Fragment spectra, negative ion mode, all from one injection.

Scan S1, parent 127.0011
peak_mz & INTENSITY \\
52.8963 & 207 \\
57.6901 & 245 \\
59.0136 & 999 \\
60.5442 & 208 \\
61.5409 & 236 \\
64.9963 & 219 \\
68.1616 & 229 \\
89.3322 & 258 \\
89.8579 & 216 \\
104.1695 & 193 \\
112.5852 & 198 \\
Tentative composition C3H4NaO4-. Another ion of the same compound would help confirm this. Much of the strong signal is not assigned to this ion. Elutes at 1113 s. Collision energy 35.

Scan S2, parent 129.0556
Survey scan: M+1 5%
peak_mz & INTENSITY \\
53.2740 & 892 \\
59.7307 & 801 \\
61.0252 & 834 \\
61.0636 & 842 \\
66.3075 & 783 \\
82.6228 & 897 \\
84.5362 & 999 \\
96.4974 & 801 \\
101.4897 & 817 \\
The ion is C6H9O3-. This scan alone may not settle the call. Much of the strong signal is not assigned to this ion. Elutes at 1113 s. Collision energy 35.

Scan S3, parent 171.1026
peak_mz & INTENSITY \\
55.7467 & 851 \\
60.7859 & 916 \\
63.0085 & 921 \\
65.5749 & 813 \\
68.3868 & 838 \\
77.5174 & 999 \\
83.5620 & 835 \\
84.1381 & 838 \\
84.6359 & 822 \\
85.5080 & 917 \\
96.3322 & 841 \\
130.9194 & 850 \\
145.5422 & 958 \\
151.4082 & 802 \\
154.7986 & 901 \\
Tentative composition C9H15O3-. This scan alone may not settle the call. Much of the strong signal is not assigned to this ion. Elutes at 1113 s. Collision energy 35.

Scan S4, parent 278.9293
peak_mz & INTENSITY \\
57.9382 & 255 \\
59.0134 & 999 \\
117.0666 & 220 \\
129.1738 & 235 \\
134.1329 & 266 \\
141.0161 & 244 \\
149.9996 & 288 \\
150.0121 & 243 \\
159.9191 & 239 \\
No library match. No formula scored well. Elutes at 1114 s. Collision energy 35.

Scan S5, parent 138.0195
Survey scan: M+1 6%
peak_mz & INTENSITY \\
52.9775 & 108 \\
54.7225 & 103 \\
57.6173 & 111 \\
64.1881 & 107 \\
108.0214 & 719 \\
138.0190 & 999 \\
The ion is C6H4NO3-. This scan alone may not settle the call. Elutes at 1114 s. Collision energy 35.

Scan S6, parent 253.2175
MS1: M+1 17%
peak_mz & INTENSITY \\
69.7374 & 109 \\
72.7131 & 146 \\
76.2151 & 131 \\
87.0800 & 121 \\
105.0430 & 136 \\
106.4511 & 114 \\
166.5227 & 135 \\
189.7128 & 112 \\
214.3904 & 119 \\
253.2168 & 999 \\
Tentative composition C16H29O2-. This scan alone may not settle the call. Much of the strong signal is not assigned to this ion. Elutes at 1117 s. Collision energy 35.

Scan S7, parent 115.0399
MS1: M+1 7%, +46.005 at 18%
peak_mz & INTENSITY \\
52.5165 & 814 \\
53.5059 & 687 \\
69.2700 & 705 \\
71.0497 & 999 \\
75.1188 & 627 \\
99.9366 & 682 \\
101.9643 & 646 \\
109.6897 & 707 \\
The ion is C5H7O3-. This scan alone may not settle the call. Much of the strong signal is not assigned to this ion. Elutes at 1117 s. Collision energy 35.

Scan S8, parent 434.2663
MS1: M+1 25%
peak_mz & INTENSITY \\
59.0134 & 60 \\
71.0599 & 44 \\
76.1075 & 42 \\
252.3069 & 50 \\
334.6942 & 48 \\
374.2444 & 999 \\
Tentative composition C23H36N3O5-. Confidence 0.66. Elutes at 1117 s. Collision energy 35.
Assigned peaks: m/z 59.0134 C2H3O2- | m/z 374.2444 C21H32N3O3- (loss of C2H4O2)

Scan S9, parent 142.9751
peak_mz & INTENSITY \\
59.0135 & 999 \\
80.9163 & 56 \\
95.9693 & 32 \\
Tentative composition C2H4ClO5-. Another ion of the same compound would help confirm this. Confidence 0.78. The spectrum may be mixed. Elutes at 1118 s. Collision energy 35.

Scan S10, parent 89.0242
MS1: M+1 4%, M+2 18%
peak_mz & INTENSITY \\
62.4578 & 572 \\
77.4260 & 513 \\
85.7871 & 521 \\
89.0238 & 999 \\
The ion is C3H5O3-. Possibly formed in the source. Much of the strong signal is not assigned to this ion. Elutes at 1118 s. Collision energy 35.

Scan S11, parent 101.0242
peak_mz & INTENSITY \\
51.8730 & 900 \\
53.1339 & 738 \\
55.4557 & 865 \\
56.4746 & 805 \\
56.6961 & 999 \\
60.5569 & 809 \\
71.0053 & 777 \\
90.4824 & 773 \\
The ion is C4H5O3-. This scan alone may not settle the call. Much of the strong signal is not assigned to this ion. Elutes at 1118 s. Collision energy 35.

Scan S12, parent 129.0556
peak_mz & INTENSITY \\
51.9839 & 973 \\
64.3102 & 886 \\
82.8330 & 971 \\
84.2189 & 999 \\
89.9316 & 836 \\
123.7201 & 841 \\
The ion is C6H9O3-. This scan alone may not settle the call. Much of the strong signal is not assigned to this ion. Elutes at 1118 s. Collision energy 35.

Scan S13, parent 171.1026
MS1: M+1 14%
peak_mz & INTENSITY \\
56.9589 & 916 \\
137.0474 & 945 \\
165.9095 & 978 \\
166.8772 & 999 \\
Tentative composition C9H15O3-. This scan alone may not settle the call. Much of the strong signal is not assigned to this ion. Elutes at 1119 s. Collision energy 35.

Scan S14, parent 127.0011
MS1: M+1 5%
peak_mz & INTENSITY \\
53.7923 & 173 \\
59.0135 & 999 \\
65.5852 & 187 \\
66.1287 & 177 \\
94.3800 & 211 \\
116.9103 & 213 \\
Tentative composition C3H4NaO4-. Another ion of the same compound would help confirm this. Confidence 0.67. Elutes at 1119 s. Collision energy 35.
Assigned peaks: m/z 59.0135 C2H3O2- (loss of CHNaO2)

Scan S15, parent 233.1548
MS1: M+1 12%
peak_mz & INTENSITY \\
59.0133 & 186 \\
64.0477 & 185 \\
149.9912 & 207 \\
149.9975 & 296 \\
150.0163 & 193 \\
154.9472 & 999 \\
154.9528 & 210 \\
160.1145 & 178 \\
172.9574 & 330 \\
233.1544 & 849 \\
Tentative composition C15H21O2-. This scan alone may not settle the call. Much of the strong signal is not assigned to this ion. Elutes at 1119 s. Collision energy 35.

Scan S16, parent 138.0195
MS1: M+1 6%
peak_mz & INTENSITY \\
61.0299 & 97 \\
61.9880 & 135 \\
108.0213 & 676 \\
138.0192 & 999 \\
The ion is C6H4NO3-. Elutes at 1120 s. Collision energy 35.

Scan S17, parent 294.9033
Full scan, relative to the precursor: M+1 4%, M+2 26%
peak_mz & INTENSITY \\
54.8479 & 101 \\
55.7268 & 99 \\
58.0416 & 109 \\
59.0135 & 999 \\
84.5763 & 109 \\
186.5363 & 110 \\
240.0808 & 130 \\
Probably not a sample metabolite as such: salt cluster ion, C4H6O8ClK2-. This scan alone may not settle the call. Confidence 0.93. Elutes at 1121 s. Collision energy 35.

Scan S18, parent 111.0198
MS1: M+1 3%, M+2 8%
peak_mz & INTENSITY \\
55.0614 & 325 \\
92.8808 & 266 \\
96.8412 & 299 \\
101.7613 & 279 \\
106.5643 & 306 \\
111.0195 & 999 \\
Tentative composition C4H3N2O2-. This scan alone may not settle the call. Much of the strong signal is not assigned to this ion. Elutes at 1122 s. Collision energy 35.

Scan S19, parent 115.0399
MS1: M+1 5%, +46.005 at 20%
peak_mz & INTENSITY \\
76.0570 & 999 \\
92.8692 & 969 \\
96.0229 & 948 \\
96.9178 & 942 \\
The ion is C5H7O3-. This scan alone may not settle the call. Much of the strong signal is not assigned to this ion. Elutes at 1122 s. Collision energy 35.

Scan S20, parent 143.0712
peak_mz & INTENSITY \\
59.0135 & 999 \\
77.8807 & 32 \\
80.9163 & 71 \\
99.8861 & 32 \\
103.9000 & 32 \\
C7H11O3-; most likely C7H12O3 as [M-H]-. No structure assigned. This scan alone may not settle the call. Confidence 0.83. The spectrum may be mixed. Elutes at 1122 s. Collision energy 35.
Assigned peaks: m/z 59.0135 C2H3O2- (loss of C5H8O)

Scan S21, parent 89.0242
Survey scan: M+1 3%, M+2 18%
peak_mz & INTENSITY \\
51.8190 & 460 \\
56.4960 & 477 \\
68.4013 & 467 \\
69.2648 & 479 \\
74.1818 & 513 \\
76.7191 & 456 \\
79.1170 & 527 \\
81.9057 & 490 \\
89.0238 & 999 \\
The ion is C3H5O3-. Possibly formed in the source. Much of the strong signal is not assigned to this ion. Elutes at 1123 s. Collision energy 35.

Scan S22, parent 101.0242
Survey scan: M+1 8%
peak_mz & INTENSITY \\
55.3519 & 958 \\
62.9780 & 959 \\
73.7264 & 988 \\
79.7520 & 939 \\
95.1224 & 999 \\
The ion is C4H5O3-. This scan alone may not settle the call. Much of the strong signal is not assigned to this ion. Elutes at 1123 s. Collision energy 35.

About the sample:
Organism: Vibrio cholerae
Acquired on: Thermo Fusion Orbitrap
Study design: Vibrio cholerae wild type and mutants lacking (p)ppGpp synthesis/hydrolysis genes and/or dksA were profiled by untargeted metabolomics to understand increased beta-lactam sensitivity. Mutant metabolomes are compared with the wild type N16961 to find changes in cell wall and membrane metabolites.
Material: bacterial cells
Method: hilic neg
Strain: N16961 background
Sample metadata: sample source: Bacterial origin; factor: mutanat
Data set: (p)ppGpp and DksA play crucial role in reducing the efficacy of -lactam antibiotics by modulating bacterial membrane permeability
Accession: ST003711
